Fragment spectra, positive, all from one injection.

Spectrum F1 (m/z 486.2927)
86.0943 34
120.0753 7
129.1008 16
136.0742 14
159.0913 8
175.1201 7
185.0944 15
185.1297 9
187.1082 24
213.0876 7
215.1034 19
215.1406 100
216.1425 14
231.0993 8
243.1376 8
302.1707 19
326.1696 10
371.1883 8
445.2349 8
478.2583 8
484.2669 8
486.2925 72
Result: C22H40N5O7+; most likely C22H39N5O7 as [M+H]+. No structure assigned. Class: Polypeptides. A better scan would help confirm this. (p = 0.93). tR 2.4 min.
Peak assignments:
  486.2925 precursor
  326.1696 C15H24N3O5+ loss of C7H16N2O2
  302.1707 C13H24N3O5+ loss of C9H16N2O2
  243.1376 C16H19O2+
  215.1406 C13H17N3+•
  185.0944 C11H11N3+•
  159.0913 C10H11N2+
  136.0742 C6H8N4+•
  120.0753 C3H10N3O2+
Chance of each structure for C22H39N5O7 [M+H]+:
  CC(C)CC(N)C(=O)NC(C)C(=O)NC(CO)C(=O)N1CCCC1C(=O)NC(C(=O)O)C(C)C (in silico), p=0.08
  CC(C)CC(NC(=O)C(C)N)C(=O)NC(CO)C(=O)N1CCCC1C(=O)NC(C(=O)O)C(C)C (in silico), p=0.03
  not listed, p=0.89

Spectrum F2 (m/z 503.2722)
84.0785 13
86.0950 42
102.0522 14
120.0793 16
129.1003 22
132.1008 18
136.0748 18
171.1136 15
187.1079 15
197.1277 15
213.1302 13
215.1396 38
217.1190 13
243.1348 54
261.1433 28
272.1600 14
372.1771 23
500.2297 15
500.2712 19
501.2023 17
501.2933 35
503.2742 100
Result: By mass alone: 136.0748 C8H10NO+. tR 2.6 min.

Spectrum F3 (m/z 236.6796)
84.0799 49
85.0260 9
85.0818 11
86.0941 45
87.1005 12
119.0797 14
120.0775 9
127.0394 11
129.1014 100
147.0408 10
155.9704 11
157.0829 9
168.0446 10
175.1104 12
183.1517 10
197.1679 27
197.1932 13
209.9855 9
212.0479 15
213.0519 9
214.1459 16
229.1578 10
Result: Unassigned. tR 2.6 min.

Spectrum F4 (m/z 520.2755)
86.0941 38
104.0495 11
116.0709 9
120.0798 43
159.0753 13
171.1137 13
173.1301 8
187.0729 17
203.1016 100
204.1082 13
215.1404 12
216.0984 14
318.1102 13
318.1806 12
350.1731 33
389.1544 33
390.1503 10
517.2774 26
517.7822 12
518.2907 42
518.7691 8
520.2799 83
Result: By mass alone: 120.0798 C8H10N+, 104.0495 C7H6N+. tR 2.6 min.

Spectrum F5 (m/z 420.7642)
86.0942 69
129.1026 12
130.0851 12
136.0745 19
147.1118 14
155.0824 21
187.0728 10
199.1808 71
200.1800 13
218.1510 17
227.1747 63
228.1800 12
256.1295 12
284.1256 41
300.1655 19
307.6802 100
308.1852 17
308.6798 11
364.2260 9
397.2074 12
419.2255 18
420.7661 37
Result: By mass alone: 147.1118 C6H15N2O2+. tR 2.7 min.

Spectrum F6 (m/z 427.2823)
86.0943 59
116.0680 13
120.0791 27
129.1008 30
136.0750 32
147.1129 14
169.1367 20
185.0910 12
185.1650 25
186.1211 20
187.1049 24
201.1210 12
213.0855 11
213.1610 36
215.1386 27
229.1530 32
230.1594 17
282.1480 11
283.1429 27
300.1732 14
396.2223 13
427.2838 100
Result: By mass alone: 136.0750 C8H10NO+. tR 2.9 min.

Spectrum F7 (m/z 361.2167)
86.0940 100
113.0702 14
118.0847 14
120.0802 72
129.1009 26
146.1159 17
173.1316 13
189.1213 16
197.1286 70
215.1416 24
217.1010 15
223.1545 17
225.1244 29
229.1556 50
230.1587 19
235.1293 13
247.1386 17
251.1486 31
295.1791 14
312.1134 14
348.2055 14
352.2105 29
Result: By mass alone: 173.1316 C13H17+, 120.0802 C8H10N+, 113.0702 C5H9N2O+. tR 2.9 min.

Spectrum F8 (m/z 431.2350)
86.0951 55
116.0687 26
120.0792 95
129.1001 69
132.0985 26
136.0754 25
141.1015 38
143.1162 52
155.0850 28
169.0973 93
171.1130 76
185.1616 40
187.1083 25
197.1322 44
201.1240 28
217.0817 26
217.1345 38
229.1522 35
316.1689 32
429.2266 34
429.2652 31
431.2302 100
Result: By mass alone: 155.0850 C12H11+, 141.1015 C7H13N2O+, 136.0754 C8H10NO+. tR 2.9 min.

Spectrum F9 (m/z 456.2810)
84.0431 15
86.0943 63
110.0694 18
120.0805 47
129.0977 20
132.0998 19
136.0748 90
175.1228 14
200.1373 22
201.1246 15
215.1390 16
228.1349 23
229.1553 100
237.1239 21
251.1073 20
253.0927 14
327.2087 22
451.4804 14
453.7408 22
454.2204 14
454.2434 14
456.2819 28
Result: Best ion formula, uncertain: C21H38N5O6+. A better scan would help confirm this. tR 3.0 min.

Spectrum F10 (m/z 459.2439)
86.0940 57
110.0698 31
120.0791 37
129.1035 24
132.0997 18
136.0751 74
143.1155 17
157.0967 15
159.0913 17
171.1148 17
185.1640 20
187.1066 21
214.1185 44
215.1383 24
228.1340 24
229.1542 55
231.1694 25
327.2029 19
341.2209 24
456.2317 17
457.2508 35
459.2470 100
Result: By mass alone: 159.0913 C10H11N2+, 157.0967 C7H13N2O2+, 136.0751 C8H10NO+. tR 3.0 min.

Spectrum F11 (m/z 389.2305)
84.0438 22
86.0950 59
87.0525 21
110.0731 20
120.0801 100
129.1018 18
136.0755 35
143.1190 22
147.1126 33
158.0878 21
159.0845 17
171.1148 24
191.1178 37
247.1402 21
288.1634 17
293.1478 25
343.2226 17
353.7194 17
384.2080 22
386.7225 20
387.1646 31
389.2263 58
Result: Precursor loses CH2O2 to 343.2226. By mass alone: 147.1126 C6H15N2O2+, 136.0755 C8H10NO+, 129.1018 C6H13N2O+, 120.0801 C8H10N+, 84.0438 C4H6NO+. tR 3.1 min.

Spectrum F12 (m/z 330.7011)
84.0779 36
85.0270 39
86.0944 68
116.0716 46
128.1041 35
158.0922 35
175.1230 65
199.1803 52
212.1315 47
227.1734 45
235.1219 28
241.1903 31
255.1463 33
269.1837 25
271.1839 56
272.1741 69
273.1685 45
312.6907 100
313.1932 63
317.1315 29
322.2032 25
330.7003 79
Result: Not annotated. tR 3.1 min.

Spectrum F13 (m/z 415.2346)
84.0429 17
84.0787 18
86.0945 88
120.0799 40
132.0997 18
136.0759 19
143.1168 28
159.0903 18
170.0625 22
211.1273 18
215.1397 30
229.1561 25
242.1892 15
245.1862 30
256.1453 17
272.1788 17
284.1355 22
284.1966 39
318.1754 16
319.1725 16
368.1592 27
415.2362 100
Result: By mass alone: 120.0799 C8H10N+. tR 3.4 min.

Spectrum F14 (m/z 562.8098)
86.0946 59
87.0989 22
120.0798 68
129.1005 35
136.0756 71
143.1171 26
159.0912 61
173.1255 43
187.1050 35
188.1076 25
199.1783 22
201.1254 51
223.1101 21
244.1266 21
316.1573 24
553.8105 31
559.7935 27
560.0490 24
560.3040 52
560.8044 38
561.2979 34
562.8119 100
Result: By mass alone: 159.0912 C10H11N2+, 143.1171 C7H15N2O+, 136.0756 C8H10NO+, 120.0798 C8H10N+. tR 3.6 min.

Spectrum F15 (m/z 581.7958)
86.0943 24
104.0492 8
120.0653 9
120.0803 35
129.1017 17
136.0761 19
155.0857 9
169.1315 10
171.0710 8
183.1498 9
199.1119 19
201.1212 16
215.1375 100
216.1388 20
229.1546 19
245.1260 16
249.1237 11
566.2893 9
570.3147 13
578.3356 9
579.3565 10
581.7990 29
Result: By mass alone: 129.1017 C6H13N2O+, 120.0803 C8H10N+, 120.0653 C4H10NO3+, 104.0492 C7H6N+. tR 3.7 min.

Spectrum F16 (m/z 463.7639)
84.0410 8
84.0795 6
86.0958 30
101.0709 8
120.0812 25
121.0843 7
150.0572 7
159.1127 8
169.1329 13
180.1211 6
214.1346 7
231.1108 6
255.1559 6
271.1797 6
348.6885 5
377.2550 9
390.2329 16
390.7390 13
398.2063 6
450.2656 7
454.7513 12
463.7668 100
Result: By mass alone: 169.1329 C9H17N2O+, 159.1127 C7H15N2O2+, 101.0709 C4H9N2O+, 86.0958 C5H12N+. tR 3.8 min.

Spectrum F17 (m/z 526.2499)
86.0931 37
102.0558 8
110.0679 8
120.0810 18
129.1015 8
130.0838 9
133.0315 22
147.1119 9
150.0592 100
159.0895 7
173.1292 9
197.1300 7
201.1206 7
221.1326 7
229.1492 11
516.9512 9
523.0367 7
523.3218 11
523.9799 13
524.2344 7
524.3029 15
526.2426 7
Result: By mass alone: 147.1119 C6H15N2O2+, 129.1015 C6H13N2O+. tR 3.8 min.

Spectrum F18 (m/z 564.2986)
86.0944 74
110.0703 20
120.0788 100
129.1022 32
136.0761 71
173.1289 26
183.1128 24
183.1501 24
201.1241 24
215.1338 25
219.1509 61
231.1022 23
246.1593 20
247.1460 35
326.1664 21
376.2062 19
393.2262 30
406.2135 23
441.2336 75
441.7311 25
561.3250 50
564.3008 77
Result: By mass alone: 129.1022 C6H13N2O+, 110.0703 C5H8N3+. tR 3.8 min.

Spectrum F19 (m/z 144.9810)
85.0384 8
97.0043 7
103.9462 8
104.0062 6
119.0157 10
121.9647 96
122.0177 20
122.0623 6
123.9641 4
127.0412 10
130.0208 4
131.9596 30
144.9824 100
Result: Reads as inorganic or metal-containing ion. (p = 0.80). tR 4.0 min.

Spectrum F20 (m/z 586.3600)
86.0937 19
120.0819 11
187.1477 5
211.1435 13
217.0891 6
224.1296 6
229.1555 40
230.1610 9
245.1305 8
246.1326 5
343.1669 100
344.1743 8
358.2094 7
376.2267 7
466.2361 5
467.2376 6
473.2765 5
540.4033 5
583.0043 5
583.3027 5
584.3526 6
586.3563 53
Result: Composition C31H48N5O6+; not identified further. A better scan would help confirm this. tR 4.2 min.

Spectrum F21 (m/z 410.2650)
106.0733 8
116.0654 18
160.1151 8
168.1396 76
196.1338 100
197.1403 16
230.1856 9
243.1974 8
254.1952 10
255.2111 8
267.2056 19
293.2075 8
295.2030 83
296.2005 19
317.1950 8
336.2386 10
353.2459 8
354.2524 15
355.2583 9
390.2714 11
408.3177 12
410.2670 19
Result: C21H36N3O5+; most likely C21H35N3O5 as [M+H]+. No structure assigned. tR 4.5 min.

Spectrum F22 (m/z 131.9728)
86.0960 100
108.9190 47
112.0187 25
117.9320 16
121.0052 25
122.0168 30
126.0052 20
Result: Reads as inorganic or metal-containing ion. A better scan would help confirm this. (p = 0.63). tR 4.5 min.

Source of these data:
Organism: Mus musculus
Instrument: maXis
Preparation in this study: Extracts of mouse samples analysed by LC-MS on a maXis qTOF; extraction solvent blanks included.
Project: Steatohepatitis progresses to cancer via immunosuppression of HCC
